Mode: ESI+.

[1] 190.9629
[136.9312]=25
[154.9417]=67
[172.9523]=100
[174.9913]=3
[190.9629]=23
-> Likely inorganic or metal-containing ion. tR 3.9 min.

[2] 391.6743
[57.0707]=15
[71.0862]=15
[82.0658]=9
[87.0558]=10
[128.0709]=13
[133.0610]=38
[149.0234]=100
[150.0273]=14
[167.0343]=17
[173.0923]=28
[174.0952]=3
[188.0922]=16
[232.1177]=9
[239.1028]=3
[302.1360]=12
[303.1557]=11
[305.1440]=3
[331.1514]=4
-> Fragments with one fitting formula: 173.0923 C7H13N2O3+, 128.0709 C6H10NO2+, 87.0558 C3H7N2O+, 82.0658 C5H8N+, 71.0862 C5H11+. tR 3.9 min.

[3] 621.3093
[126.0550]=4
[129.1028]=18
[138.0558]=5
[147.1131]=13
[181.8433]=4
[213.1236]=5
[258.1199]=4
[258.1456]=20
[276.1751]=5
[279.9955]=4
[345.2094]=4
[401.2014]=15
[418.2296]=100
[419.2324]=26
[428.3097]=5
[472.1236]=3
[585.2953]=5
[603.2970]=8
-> Fragments with one fitting formula: 147.1131 C6H15N2O2+, 129.1028 C6H13N2O+. tR 3.9 min.

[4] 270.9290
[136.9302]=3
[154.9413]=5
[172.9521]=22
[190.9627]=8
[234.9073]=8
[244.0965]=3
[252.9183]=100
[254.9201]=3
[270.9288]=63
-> Likely inorganic or metal-containing ion. tR 3.9 min.

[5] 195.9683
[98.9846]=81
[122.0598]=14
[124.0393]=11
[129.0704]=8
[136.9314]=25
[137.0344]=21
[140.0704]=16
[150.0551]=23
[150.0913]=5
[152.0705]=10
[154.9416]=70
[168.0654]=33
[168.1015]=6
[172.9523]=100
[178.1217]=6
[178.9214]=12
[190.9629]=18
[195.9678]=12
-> No annotation. tR 4.0 min.

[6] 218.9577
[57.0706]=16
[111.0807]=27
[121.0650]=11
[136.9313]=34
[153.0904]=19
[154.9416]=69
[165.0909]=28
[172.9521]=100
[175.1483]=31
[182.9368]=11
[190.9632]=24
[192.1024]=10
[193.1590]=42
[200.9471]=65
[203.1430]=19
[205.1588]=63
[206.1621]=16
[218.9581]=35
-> Unassigned. tR 4.0 min.

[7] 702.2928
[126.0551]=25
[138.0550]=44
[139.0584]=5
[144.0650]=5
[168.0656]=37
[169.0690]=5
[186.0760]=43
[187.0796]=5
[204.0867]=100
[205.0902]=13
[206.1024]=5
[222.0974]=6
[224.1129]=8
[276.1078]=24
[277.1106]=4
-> Fragments with one fitting formula: 168.0656 C8H10NO3+, 138.0550 C7H8NO2+, 126.0551 C6H8NO2+. tR 4.0 min.

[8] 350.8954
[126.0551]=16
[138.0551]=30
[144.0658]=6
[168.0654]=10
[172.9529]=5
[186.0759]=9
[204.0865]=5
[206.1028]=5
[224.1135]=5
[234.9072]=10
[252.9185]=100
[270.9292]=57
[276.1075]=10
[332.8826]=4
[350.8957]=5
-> Likely inorganic or metal-containing ion. A better scan would help confirm this. tR 4.0 min.

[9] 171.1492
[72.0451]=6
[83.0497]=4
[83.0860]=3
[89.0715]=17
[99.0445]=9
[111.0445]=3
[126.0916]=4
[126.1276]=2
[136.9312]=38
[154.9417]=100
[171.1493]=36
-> Fragments with one fitting formula: 89.0715 C3H9N2O+, 72.0451 C3H6NO+. tR 4.0 min.

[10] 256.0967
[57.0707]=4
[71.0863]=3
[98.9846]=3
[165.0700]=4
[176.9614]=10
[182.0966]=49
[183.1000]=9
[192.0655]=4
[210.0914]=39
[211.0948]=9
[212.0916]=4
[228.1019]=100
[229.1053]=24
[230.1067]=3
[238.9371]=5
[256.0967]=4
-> Ion formula probably C15H14NO3+. tR 4.0 min.
Peaks:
- 256.0967 precursor
- 228.1019 C14H14NO2+ (CO lost)
- 210.0914 C14H12NO+ (CH2O2 lost)
- 182.0966 C13H12N+ (C2H2O3 lost)

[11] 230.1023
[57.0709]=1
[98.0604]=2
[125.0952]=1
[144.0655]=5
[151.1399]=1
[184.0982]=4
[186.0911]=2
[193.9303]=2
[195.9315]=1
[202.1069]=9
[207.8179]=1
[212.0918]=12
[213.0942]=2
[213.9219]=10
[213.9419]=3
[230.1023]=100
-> Precursor loses CO to 202.1069. Fragments with one fitting formula: 144.0655 C6H10NO3+, 98.0604 C5H8NO+. tR 4.0 min.

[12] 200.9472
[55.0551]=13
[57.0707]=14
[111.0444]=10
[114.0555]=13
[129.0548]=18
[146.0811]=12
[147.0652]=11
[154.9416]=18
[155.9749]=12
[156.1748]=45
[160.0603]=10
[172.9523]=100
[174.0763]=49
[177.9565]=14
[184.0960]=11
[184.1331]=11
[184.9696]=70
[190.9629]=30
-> Unknown. tR 4.0 min.

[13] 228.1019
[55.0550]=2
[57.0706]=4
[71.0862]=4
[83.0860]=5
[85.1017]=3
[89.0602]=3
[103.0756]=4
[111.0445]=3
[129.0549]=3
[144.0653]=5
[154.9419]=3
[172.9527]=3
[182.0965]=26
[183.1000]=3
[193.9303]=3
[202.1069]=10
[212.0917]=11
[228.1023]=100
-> Likely formula C14H13NO2 ([M+H]+, ion C14H14NO2+). tR 4.1 min.

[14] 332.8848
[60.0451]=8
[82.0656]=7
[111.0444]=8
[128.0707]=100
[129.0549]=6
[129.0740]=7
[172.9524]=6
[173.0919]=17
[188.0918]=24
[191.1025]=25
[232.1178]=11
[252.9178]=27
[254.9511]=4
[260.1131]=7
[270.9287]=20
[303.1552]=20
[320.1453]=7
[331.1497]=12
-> Likely inorganic or metal-containing ion. A better scan would help confirm this. tR 4.1 min.

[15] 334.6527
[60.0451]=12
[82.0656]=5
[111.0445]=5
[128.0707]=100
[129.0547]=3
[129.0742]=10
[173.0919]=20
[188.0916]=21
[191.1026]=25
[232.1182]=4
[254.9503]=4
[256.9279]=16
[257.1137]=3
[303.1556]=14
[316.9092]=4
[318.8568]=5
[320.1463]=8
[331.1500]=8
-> Fragments with one fitting formula: 128.0707 C6H10NO2+. tR 4.1 min.

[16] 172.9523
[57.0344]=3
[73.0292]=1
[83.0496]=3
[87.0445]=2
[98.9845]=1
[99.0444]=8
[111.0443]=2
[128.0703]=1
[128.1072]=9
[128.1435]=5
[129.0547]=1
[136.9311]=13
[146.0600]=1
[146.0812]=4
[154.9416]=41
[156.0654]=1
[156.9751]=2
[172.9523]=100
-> Precursor loses H2O to 154.9416, 2 H2O to 136.9311. tR 4.2 min.

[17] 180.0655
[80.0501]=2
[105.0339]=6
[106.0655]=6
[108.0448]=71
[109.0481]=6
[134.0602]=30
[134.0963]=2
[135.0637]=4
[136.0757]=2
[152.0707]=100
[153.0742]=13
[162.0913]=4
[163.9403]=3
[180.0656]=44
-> Likely formula C9H9NO3 ([M+H]+, ion C9H10NO3+). tR 4.2 min.
Peaks:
- 180.0656 precursor
- 152.0707 C8H10NO2+ (CO lost)
- 134.0602 C8H8NO+ (CH2O2 lost)
- 108.0448 C6H6NO+ (C3H4O2 lost)
- 106.0655 C7H8N+ (C2H2O3 lost)
- 105.0339 C7H5O+ (C2H5NO2 lost)

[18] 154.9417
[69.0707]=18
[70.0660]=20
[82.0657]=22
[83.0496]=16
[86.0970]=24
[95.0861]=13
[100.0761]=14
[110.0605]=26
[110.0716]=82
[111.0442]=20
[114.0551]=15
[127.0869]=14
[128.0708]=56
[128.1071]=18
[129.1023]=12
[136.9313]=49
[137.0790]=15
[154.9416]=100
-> No confident match or formula. tR 4.2 min.

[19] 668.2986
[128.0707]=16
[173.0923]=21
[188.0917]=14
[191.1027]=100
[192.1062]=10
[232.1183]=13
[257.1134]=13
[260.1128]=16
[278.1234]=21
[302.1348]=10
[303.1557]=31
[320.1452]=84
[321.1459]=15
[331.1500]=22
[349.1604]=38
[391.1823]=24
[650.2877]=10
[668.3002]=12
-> Fragments with one fitting formula: 173.0923 C7H13N2O3+, 128.0707 C6H10NO2+. tR 4.2 min.

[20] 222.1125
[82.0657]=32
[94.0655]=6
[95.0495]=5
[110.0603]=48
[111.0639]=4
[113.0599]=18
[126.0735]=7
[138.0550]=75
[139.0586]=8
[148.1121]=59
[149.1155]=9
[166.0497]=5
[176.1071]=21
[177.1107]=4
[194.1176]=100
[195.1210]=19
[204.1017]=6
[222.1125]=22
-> Likely formula C12H15NO3 ([M+H]+, ion C12H16NO3+). tR 4.3 min.
Peaks:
- 222.1125 precursor
- 204.1017 C12H14NO2+ (H2O lost)
- 194.1176 C11H16NO2+ (CO lost)
- 176.1071 C11H14NO+ (CH2O2 lost)
- 166.0497 C8H8NO3+ (C4H8 lost)
- 148.1121 C10H14N+ (C2H2O3 lost)
- 138.0550 C7H8NO2+ (C5H8O lost)
- 113.0599 C6H9O2+
- 110.0603 C6H8NO+
- 95.0495 C6H7O+
- 94.0655 C6H8N+
- 82.0657 C5H8N+

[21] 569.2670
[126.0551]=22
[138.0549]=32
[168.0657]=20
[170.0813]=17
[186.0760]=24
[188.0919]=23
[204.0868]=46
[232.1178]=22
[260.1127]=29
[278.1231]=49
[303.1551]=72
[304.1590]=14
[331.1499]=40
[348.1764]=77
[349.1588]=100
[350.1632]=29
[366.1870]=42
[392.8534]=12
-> Fragments with one fitting formula: 170.0813 C8H12NO3+, 168.0657 C8H10NO3+, 138.0549 C7H8NO2+, 126.0551 C6H8NO2+. tR 4.3 min.

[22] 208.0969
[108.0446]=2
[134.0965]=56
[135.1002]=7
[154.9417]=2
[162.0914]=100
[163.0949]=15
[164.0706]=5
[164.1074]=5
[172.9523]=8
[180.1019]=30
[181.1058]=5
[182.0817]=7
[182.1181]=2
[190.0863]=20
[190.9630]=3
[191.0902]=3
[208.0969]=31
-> Likely formula C11H13NO3 ([M+H]+, ion C11H14NO3+). tR 4.3 min.
Peaks:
- 208.0969 precursor
- 190.0863 C11H12NO2+ (H2O lost)
- 182.0817 C9H12NO3+ (C2H2 lost)
- 180.1019 C10H14NO2+ (CO lost)
- 164.1074 C10H14NO+ (CO2 lost)
- 164.0706 C9H10NO2+ (C2H4O lost)
- 162.0914 C10H12NO+ (CH2O2 lost)
- 134.0965 C9H12N+ (C2H2O3 lost)

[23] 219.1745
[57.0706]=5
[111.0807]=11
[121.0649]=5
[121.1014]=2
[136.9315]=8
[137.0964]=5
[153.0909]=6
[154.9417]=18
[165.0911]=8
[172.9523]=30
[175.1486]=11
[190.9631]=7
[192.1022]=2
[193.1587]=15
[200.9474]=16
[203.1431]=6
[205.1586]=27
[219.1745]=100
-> Ion formula C15H23O+; adduct and structure open. tR 4.4 min.

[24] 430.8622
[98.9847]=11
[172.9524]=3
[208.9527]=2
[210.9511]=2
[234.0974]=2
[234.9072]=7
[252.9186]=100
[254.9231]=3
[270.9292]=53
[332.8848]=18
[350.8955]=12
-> Likely inorganic or metal-containing ion. tR 4.4 min.

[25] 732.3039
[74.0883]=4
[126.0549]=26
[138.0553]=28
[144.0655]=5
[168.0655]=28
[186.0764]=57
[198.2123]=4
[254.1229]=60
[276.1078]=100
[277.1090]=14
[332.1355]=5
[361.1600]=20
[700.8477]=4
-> Fragments with one fitting formula: 168.0655 C8H10NO3+, 144.0655 C6H10NO3+, 138.0553 C7H8NO2+, 126.0549 C6H8NO2+. Ranked ion formulas (unconfirmed): C33H51NO15P+ (score 0.15, explains 90%). tR 4.4 min.

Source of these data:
Organism: Clostridium difficile
Acquired on: UHPLC dionex 3000- qExactive Focus
Study design: Peptidoglycan muropeptide composition of Clostridium difficile 630Δerm and N-deacetylase mutants (pgdA, pgdB, csfV/pdaV, double and triple) was compared. The aim was to identify which enzymes N-deacetylate peptidoglycan, including complemented strains.
Run details: genotype: csfV ΔpgdA double mutant; medium: sporulation medium; strain: 630Δerm; material: peptidoglycan muropeptides from vegetative cells; time: 6 h exponential growth
Study: 2020 LCMS CdifficilePGs deacetylation
Keywords: N-deacetylase, Lysozyme, peptidoglycan
